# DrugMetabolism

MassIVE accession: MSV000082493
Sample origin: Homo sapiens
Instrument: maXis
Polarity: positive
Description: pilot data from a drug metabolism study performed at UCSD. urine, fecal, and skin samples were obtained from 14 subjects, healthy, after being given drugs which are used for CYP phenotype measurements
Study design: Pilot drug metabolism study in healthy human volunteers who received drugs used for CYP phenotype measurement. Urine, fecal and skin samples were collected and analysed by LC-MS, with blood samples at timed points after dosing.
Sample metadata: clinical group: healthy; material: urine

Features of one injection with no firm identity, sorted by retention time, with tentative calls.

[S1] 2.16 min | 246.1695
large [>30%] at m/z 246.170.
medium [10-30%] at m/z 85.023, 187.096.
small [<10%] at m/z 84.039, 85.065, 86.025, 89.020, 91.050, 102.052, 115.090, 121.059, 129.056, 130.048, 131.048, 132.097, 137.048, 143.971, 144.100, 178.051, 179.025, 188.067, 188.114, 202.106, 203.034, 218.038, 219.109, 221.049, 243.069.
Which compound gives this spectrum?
Ion formula C12H24NO4+; adduct and structure open.

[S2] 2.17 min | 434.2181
large [>30%] at m/z 434.218 [C23H32NO7+ precursor].
medium [10-30%] at m/z 258.185 [C17H24NO+].
small [<10%] at m/z 199.110 [C14H15O+], 201.127 [C14H17O+], 259.188.
Best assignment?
Tentatively dextrorphan O-glucuronide, CN1CCC23CCCCC2C1Cc1ccc(OC2OC(C(=O)O)C(O)C(O)C2O)cc13 or a related isomer (C23H31NO7, [M+H]+).
Candidates for C23H31NO7 [M+H]+, with the chance of each: dextrorphan O-glucuronide, CN1CCC23CCCCC2C1Cc1ccc(OC2OC(C(=O)O)C(O)C(O)C2O)cc13, p=0.68; C[N+]1(C2OC(C(=O)[O-])C(O)C(O)C2O)CCC23CCCCC2C1Cc1ccc(O)cc13 (in silico), p=0.03; other, p=0.29

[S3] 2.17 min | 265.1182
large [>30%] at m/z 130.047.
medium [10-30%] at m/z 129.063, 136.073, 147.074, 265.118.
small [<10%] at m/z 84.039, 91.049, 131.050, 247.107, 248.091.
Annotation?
Phenylacetylglutamine, NC(=O)CCC(NC(=O)Cc1ccccc1)C(=O)O; C13H16N2O4, [M+H]+. No standard was run. Much of the strong signal is not assigned to this ion.

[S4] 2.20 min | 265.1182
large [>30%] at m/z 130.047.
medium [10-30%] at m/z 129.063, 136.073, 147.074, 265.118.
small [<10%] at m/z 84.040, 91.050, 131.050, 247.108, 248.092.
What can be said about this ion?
Phenylacetylglutamine, NC(=O)CCC(NC(=O)Cc1ccccc1)C(=O)O; C13H16N2O4, [M+H]+. No standard was run. Much of the strong signal is not assigned to this ion.

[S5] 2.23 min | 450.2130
large [>30%] at m/z 450.212 [C23H32NO8+ precursor].
medium [10-30%] at m/z 274.179 [C17H24NO2+].
small [<10%] at m/z 199.112 [C14H15O+], 200.117, 201.127 [C14H17O+], 256.169 [C17H22NO+], 257.178, 258.185 [C17H24NO+], 275.185, 433.205.
What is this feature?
Likely formula C23H31NO8 ([M+H]+, ion C23H32NO8+).
Candidates for C23H31NO8 [M+H]+, with the chance of each: C[N+]1([O-])CCC23CCCCC2C1Cc1ccc(OC2OC(C(=O)O)C(O)C(O)C2O)cc13 (in silico), p=0.11; CN1CCC23CCCCC2C1C(O)c1ccc(OC2OC(C(=O)O)C(O)C(O)C2O)cc13, p=0.11; other, p=0.78

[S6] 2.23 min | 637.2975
large [>30%] at m/z 637.297 [C31H45N2O12+ precursor].
medium [10-30%] at m/z 258.186 [C17H24NO+].
small [<10%] at m/z 195.089 [C13H11N2+], 198.106, 204.080 [C15H10N+], 259.189, 261.183 [C17H25O2+], 287.095 [C9H19O10+], 309.075, 337.101, 358.157, 434.215 [C23H32NO7+], 441.016, 479.236 [C24H35N2O8+], 491.018.
What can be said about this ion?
Likely formula C31H44N2O12 ([M+H]+, ion C31H45N2O12+). Class: Morphinans. A better scan would help confirm this.

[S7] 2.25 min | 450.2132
large [>30%] at m/z 450.212 [C23H32NO8+ precursor].
medium [10-30%] at m/z 274.180 [C17H24NO2+].
small [<10%] at m/z 201.125 [C14H17O+], 217.124, 275.183.
What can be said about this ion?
Likely formula C23H31NO8 ([M+H]+, ion C23H32NO8+).
Candidates for C23H31NO8 [M+H]+, with the chance of each: C[N+]1([O-])CCC23CCCCC2C1Cc1ccc(OC2OC(C(=O)O)C(O)C(O)C2O)cc13 (in silico), p=0.11; CN1CCC23CCCCC2C1C(O)c1ccc(OC2OC(C(=O)O)C(O)C(O)C2O)cc13, p=0.11; other, p=0.78

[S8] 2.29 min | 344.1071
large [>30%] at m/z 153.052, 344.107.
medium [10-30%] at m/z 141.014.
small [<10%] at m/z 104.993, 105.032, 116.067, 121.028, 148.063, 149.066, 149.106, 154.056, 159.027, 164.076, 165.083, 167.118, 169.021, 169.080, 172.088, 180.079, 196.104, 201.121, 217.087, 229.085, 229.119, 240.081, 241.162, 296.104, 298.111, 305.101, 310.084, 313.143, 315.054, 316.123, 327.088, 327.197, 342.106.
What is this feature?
Precursor loses CH4S to 296.104. Small ions: 149.106 C9H13N2+.

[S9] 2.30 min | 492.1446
large [>30%] at m/z 316.112, 492.144 [C22H26N3O8S+ precursor].
medium [10-30%] at m/z 182.062 [C9H12NOS+].
small [<10%] at m/z 150.090 [C9H12NO+], 283.131, 317.115, 318.111.
Best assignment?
Ion formula probably C22H26N3O8S+.
Candidates for C22H25N3O8S [M+H]+, with the chance of each: COc1c(C)cnc(CSc2nc3ccc(OC4OC(C(=O)O)C(O)C(O)C4O)cc3[nH]2)c1C (in silico), p=0.17; other, p=0.83

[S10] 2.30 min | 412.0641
large [>30%] at m/z 198.057 [C9H12NO2S+], 332.106 [C16H18N3O3S+ loss of SO3], 412.063 [C16H18N3O6S2+ precursor].
medium [10-30%] at m/z 299.127 [C16H17N3O3+•], 333.109.
small [<10%] at m/z 135.051, 167.092, 334.106.
Which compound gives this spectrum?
Ion formula probably C16H18N3O6S2+. A better scan would help confirm this.
Candidates for C16H17N3O6S2 [M+H]+, with the chance of each: COc1c(C)cnc(CS(=O)c2nc3ccc(OS(=O)(=O)O)cc3[nH]2)c1C (in silico), p=0.11; other, p=0.89

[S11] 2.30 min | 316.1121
large [>30%] at m/z 182.062 [C9H12NOS+], 316.112.
medium [10-30%] at m/z 149.059 [C9H9O2+].
small [<10%] at m/z 85.023, 105.025, 120.080 [C8H10N+], 135.053, 136.074, 137.076, 150.087, 151.090, 157.086, 166.025, 168.099, 183.067, 259.118, 261.096, 268.103, 275.113, 283.129 [C16H17N3O2+•], 284.148, 314.177.
What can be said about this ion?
[M+H]+ of C16H17N3O2S; best candidate, uncertain: 5-O-Desmethyl Omeprazole Sulfide, COc1c(C)cnc(CSc2nc3ccc(O)cc3[nH]2)c1C. A better scan would help confirm this.
Candidates for C16H17N3O2S [M+H]+, with the chance of each: 5-O-Desmethyl Omeprazole Sulfide, COc1c(C)cnc(CSc2nc3ccc(O)cc3[nH]2)c1C, p=0.66; other, p=0.34

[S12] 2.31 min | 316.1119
large [>30%] at m/z 149.058 [C9H9O2+], 182.062 [C9H12NOS+], 316.112 [C16H18N3O2S+ precursor].
medium [10-30%] at m/z 135.049, 168.098, 283.131 [C16H17N3O2+•].
small [<10%] at m/z 85.022, 120.078, 130.100, 136.073, 150.070, 150.089, 151.095, 152.094, 157.087 [C11H11N+•], 166.021, 175.097, 183.065, 184.052 [C12H8O2+•], 186.107, 213.119, 214.045, 219.101, 241.105, 259.118, 268.106 [C15H14N3O2+ loss of CH4S], 314.095.
Annotation?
[M+H]+ of C16H17N3O2S; best candidate, uncertain: 5-O-Desmethyl Omeprazole Sulfide, COc1c(C)cnc(CSc2nc3ccc(O)cc3[nH]2)c1C. Class: Benzimidazoles.
Candidates for C16H17N3O2S [M+H]+, with the chance of each: 5-O-Desmethyl Omeprazole Sulfide, COc1c(C)cnc(CSc2nc3ccc(O)cc3[nH]2)c1C, p=0.52; other, p=0.48

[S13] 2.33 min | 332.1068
large [>30%] at m/z 198.057 [C9H12NO2S+], 332.106 [C16H18N3O3S+ precursor].
small [<10%] at m/z 135.052, 138.088, 149.056, 152.068, 166.085 [C9H12NO2+], 167.092, 199.059, 299.126 [C16H17N3O3+•], 300.130.
Identity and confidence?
[M+H]+ of C16H17N3O3S; best candidate, uncertain: COc1c(C)cnc(CS(=O)c2nc3ccc(O)cc3[nH]2)c1C. A better scan would help confirm this.
Candidates for C16H17N3O3S [M+H]+, with the chance of each: COc1c(C)cnc(CS(=O)c2nc3ccc(O)cc3[nH]2)c1C, p=0.68; other, p=0.32

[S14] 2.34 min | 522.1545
large [>30%] at m/z 346.123, 522.154 [C23H28N3O9S+ precursor].
medium [10-30%] at m/z 182.061 [C9H12NOS+], 393.153 [C20H25O8+].
small [<10%] at m/z 150.090 [C9H12NO+], 165.066 [C8H9N2O2+], 168.102 [C9H14NO2+], 216.084, 300.110, 347.125, 348.103, 394.155.
What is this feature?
Likely formula C23H27N3O9S ([M+H]+, ion C23H28N3O9S+). Class: Organooxygen compounds. A better scan would help confirm this.

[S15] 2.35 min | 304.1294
large [>30%] at m/z 130.062, 147.074.
medium [10-30%] at m/z 129.064, 131.065, 158.058, 175.084 [C10H11N2O+], 304.129 [C15H18N3O4+ precursor].
small [<10%] at m/z 241.096 [C14H13N2O2+ loss of CH5NO2], 287.106.
Identity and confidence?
[M+H]+ of C15H17N3O4; best candidate, uncertain: indol-3-ylacetylglutamine, NC(=O)CCC(NC(=O)Cc1c[nH]c2ccccc12)C(=O)O. Class: Carboxylic acids and derivatives.
Candidates for C15H17N3O4 [M+H]+, with the chance of each: indol-3-ylacetylglutamine, NC(=O)CCC(NC(=O)Cc1c[nH]c2ccccc12)C(=O)O, p=0.66; NC(=O)CCC(NC(=O)Cc1cc2ccccc2[nH]1)C(=O)O, p=0.05; other, p=0.29

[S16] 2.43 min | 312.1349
large [>30%] at m/z 312.135 [C17H18N3O3+ precursor].
medium [10-30%] at m/z 297.109 [C16H15N3O3+•].
small [<10%] at m/z 97.023, 105.981, 113.022, 122.019, 131.033, 131.090, 133.097, 140.104, 149.056, 156.098, 159.030, 195.080 [C14H11O+], 211.071, 214.094, 218.089, 236.087, 237.089, 247.085 [C16H11N2O+ loss of CH7NO2], 250.081, 252.022, 266.088, 269.112, 275.079, 279.102, 280.108 [C16H14N3O2+ loss of CH4O], 281.081, 281.114 [C16H15N3O2+•], 282.090, 283.094, 296.102 [C16H14N3O3+ loss of CH4], 298.112, 299.128, 303.080, 310.186.
Best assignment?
Likely formula C17H17N3O3 ([M+H]+, ion C17H18N3O3+).
